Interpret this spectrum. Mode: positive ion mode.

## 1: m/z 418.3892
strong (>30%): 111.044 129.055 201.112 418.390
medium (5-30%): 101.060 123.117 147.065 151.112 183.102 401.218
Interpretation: Formula candidates: C24H52NO4+ (91% of fragment height). If C24H52NO4+: assigned ions: 151.112 C10H15O+, 147.065 C6H11O4+, 129.055 C6H9O3+, 123.117 C9H15+, 111.044 C6H7O2+, 101.060 C5H9O2+. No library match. Elutes at 10.1 min.

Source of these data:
Source given for the study: environmental samples
MS platform: Q Exactive
Study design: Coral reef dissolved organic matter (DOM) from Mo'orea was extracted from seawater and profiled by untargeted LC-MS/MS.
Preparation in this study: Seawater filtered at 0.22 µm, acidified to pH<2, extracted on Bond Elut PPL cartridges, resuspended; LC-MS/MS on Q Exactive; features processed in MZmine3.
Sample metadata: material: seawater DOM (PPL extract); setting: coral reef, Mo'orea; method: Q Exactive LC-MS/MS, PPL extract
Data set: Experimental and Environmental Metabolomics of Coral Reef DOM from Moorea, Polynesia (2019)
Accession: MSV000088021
